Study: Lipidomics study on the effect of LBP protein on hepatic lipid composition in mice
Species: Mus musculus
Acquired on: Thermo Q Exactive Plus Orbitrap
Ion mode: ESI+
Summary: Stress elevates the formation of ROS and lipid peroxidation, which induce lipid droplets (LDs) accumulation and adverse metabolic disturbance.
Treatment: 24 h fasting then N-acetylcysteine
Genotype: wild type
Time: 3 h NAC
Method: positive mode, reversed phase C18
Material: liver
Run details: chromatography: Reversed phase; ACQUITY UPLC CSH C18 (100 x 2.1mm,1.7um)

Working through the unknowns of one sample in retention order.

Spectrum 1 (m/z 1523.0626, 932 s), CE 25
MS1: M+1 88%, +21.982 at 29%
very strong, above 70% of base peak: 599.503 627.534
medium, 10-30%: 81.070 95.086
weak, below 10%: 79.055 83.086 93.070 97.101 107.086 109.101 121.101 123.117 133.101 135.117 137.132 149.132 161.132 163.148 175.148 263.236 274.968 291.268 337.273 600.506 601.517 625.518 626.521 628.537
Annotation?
Best ion formula, uncertain: C85H154NO17P2+. Some main peaks are unassigned, so the spectrum may be mixed.

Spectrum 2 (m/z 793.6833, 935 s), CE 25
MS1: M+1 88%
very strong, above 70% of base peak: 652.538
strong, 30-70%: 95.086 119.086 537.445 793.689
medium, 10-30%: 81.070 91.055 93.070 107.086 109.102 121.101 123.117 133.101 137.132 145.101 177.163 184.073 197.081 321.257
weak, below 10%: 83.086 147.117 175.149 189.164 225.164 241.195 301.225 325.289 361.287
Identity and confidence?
Low-mass fragments fit 147.117 C11H15+, 145.101 C11H13+, 137.132 C10H17+, 133.101 C10H13+, 123.117 C9H15+, 121.101 C9H13+, 119.086 C9H11+, 109.102 C8H13+, 107.086 C8H11+, 95.086 C7H11+, 93.070 C7H9+, 91.055 C7H7+, 83.086 C6H11+, 81.070 C6H9+. Commonly read as 91.055 (benzyl or tropylium), though other structures fit.

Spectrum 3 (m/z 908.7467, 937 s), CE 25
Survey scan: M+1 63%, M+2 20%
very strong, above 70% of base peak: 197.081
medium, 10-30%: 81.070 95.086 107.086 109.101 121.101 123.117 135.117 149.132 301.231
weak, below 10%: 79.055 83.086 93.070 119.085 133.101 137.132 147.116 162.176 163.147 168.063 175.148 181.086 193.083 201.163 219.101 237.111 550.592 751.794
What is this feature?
Low-mass fragments fit 149.132 C11H17+, 135.117 C10H15+, 123.117 C9H15+, 121.101 C9H13+, 109.101 C8H13+, 107.086 C8H11+, 95.086 C7H11+, 93.070 C7H9+, 81.070 C6H9+.

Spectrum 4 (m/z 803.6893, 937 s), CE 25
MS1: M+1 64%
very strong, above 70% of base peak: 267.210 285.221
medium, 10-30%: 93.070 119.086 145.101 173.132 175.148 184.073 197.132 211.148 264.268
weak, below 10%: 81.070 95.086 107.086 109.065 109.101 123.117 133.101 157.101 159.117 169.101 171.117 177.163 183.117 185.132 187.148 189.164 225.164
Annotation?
Low-mass fragments fit 173.132 C13H17+, 171.117 C13H15+, 169.101 C13H13+, 159.117 C12H15+, 157.101 C12H13+, 145.101 C11H13+, 133.101 C10H13+, 123.117 C9H15+, 119.086 C9H11+, 109.101 C8H13+, 109.065 C7H9O+, 107.086 C8H11+, 95.086 C7H11+, 93.070 C7H9+, 81.070 C6H9+.

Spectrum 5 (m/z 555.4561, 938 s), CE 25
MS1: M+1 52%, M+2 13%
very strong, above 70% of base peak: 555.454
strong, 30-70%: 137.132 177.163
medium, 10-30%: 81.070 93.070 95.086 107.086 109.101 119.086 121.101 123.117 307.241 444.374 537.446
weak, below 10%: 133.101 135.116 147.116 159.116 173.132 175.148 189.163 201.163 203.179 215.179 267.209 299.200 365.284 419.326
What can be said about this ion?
Candidate ion formulas, none certain: C40H59O+ (88% of fragment height). If C40H59O+: fragment formulas: 537.446 C40H57+, 365.284 C26H37O+, 215.179 C16H23+, 203.179 C15H23+, 189.163 C14H21+, 177.163 C13H21+, 175.148 C13H19+, 173.132 C13H17+, 137.132 C10H17+, 135.116 C10H15+, 133.101 C10H13+, 123.117 C9H15+, 121.101 C9H13+, 119.086 C9H11+, 109.101 C8H13+, 107.086 C8H11+, 95.086 C7H11+, 93.070 C7H9+, 81.070 C6H9+.

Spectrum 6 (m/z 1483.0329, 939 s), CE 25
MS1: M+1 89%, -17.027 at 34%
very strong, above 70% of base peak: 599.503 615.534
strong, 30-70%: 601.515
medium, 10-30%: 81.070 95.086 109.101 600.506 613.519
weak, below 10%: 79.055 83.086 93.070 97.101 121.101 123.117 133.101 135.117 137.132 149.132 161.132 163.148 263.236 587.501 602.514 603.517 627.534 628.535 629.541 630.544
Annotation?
Low-mass fragments fit 135.117 C10H15+, 123.117 C9H15+, 121.101 C9H13+, 109.101 C8H13+, 95.086 C7H11+, 93.070 C7H9+, 83.086 C6H11+, 81.070 C6H9+.

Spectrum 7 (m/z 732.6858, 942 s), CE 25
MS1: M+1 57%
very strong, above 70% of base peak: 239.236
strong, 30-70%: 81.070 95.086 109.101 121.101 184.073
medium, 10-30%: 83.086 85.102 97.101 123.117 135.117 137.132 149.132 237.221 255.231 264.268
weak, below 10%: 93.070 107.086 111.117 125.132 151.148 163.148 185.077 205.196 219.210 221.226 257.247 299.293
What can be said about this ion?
Low-mass fragments fit 149.132 C11H17+, 137.132 C10H17+, 135.117 C10H15+, 125.132 C9H17+, 123.117 C9H15+, 121.101 C9H13+, 111.117 C8H15+, 109.101 C8H13+, 107.086 C8H11+, 97.101 C7H13+, 95.086 C7H11+, 93.070 C7H9+, 85.102 C6H13+, 83.086 C6H11+, 81.070 C6H9+.

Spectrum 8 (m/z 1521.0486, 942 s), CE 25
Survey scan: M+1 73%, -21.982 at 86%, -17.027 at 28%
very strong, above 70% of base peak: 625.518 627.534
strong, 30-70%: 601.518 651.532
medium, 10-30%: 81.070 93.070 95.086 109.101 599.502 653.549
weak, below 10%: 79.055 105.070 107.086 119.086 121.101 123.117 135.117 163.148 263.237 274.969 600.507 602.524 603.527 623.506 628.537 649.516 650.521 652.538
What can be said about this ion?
Best ion formula, uncertain: C85H152NO17P2+. Some main peaks are unassigned, so the spectrum may be mixed.
